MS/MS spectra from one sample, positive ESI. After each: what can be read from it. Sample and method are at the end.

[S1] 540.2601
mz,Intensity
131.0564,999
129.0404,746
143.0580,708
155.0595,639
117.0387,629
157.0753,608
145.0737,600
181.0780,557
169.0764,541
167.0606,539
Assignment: Low-mass fragments fit 169.0764 C11H9N2+. Eluted at 195 s.

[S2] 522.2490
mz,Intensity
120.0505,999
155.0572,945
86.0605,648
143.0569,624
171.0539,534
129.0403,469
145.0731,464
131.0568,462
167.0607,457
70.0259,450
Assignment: Low-mass fragments fit 167.0607 C11H7N2+, 86.0605 C4H8NO+. Eluted at 196 s.

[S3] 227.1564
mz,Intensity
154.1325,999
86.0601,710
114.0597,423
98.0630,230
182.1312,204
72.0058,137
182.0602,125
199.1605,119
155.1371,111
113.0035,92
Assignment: Losses from the precursor: CO to 199.1605. Eluted at 197 s.

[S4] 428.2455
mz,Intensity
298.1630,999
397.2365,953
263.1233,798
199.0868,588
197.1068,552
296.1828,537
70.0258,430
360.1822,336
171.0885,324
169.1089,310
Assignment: Losses from the precursor: C5H8 to 360.1822. Eluted at 204 s.

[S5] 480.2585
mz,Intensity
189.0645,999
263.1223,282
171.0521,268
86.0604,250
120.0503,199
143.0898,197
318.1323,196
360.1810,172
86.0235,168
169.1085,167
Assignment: Low-mass fragments fit 169.1085 C7H13N4O+, 86.0604 C4H8NO+, 86.0235 C3H4NO2+. Eluted at 210 s.

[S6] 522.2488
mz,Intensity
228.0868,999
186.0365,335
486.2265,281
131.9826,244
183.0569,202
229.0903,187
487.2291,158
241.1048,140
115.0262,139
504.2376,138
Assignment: Losses from the precursor: H2O to 504.2376, 2 H2O to 486.2265. Eluted at 217 s.

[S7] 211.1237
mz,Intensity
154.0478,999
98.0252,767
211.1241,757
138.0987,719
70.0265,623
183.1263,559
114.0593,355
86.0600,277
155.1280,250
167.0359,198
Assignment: No annotation. Eluted at 221 s.

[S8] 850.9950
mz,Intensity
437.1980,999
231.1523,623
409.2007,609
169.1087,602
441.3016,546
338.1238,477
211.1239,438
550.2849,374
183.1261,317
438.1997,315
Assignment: Low-mass fragments fit 169.1087 C7H13N4O+. Eluted at 228 s.

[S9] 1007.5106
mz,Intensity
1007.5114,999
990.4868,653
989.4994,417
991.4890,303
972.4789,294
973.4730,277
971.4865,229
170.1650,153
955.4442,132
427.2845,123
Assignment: Losses from the precursor: H2O to 989.4994, 2 H2O to 971.4865. Low-mass fragments fit 170.1650 C9H20N3+. Eluted at 231 s.

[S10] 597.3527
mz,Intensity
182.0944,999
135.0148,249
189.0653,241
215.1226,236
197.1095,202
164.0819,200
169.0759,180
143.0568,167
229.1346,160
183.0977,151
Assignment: No confident match or formula. Eluted at 233 s.

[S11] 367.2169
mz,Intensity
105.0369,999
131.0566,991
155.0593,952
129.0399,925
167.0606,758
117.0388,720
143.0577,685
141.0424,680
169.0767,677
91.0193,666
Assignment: Unassigned. Eluted at 234 s.

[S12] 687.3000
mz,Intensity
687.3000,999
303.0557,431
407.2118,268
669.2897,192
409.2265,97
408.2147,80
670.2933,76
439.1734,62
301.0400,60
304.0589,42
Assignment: Ion C34H48NaO13+, likely [M+Na]+ of C34H48O13; structure open. (p = 0.73). Eluted at 234 s.
Annotated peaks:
  687.3000 precursor
  669.2897 C34H46NaO12+ (loss of H2O)
  439.1734 C23H28NaO7+
  303.0557 C8H15O12+
  301.0400 C8H13O12+

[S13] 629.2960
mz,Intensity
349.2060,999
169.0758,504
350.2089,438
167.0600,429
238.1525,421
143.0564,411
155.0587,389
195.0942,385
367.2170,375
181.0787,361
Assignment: Not annotated. Eluted at 237 s.

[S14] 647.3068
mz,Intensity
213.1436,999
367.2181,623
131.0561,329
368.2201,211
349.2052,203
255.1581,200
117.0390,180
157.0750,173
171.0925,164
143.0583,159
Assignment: No annotation. Eluted at 239 s.

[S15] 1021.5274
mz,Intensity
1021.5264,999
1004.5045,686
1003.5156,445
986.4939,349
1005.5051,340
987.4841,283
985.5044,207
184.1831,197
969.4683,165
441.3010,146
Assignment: Losses from the precursor: H2O to 1003.5156, 2 H2O to 985.5044. Eluted at 244 s.

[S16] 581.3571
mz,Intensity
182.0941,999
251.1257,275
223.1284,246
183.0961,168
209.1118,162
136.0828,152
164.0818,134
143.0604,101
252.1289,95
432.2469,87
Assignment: Low-mass fragments fit 143.0604 C9H7N2+. Eluted at 246 s.

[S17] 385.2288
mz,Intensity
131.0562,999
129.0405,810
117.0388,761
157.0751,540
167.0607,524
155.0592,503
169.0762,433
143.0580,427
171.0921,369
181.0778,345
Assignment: Low-mass fragments fit 171.0921 C11H11N2+, 167.0607 C11H7N2+. Eluted at 253 s.

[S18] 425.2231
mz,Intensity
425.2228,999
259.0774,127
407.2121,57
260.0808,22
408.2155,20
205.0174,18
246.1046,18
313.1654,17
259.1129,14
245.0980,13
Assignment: Losses from the precursor: H2O to 407.2121. Eluted at 254 s.

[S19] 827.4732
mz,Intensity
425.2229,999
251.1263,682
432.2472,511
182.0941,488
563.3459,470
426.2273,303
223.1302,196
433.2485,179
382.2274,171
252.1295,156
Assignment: Not annotated. Eluted at 257 s.

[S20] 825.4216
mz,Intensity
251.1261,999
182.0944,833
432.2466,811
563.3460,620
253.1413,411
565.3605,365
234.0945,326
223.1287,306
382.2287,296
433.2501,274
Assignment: No confident match or formula. Eluted at 258 s.

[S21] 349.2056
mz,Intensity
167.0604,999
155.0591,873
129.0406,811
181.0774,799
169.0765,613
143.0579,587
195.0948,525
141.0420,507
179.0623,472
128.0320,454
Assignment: Not annotated. Eluted at 260 s.

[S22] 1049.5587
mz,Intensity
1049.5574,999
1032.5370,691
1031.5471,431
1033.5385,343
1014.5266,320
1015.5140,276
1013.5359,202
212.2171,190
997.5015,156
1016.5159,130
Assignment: Ion formula probably C54H73N12O10+. This scan alone may not settle the call. (p = 0.78). Eluted at 262 s.
Annotated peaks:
  1049.5574 precursor
  1031.5471 C54H71N12O9+ (loss of H2O)
  1015.5140 C53H67N12O9+ (loss of CH6O)
  1013.5359 C54H69N12O8+ (loss of 2 H2O)
  997.5015 C53H65N12O8+ (loss of CH8O2)

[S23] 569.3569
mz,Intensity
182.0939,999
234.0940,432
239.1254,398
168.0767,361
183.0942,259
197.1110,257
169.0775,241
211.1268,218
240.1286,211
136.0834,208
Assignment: Low-mass fragments fit 168.0767 C7H10N3O2+. Eluted at 266 s.

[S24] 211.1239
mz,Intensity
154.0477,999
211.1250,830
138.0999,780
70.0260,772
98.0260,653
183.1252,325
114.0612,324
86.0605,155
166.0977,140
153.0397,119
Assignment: No confident match or formula. Eluted at 266 s.

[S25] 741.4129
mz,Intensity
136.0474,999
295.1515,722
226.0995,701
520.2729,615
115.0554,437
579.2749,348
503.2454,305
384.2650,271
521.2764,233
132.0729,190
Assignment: No confident match or formula. Eluted at 267 s.

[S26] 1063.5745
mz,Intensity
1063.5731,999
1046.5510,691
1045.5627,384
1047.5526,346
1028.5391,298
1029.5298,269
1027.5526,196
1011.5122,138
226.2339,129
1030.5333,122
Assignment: Losses from the precursor: H2O to 1045.5627, 2 H2O to 1027.5526. Eluted at 268 s.

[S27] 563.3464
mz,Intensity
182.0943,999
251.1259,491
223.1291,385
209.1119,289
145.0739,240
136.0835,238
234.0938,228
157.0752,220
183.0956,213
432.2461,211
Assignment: No confident match or formula. Eluted at 271 s.

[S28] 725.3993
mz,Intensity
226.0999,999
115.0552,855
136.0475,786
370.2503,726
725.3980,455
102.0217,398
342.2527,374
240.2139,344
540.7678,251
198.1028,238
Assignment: No confident match or formula. Eluted at 271 s.

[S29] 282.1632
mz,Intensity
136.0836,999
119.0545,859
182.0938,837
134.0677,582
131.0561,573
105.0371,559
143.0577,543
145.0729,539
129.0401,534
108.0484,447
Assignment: No confident match or formula. Eluted at 276 s.

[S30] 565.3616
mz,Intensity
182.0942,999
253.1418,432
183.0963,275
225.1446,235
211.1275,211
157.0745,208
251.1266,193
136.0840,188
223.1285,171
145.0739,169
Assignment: No annotation. Eluted at 277 s.

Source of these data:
Species named by the depositors: Skin microbe isolates
MS platform: impact HD
Preparation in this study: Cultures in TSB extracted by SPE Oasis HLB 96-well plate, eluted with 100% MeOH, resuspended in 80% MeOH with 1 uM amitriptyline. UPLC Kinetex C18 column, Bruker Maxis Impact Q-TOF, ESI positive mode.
Setting: human skin isolate
Medium: TSB
Material: culture extract of skin isolate
Extract: SPE HLB, 100% MeOH elution
Dataset: Human Skin Microbiome Isolates
Tags: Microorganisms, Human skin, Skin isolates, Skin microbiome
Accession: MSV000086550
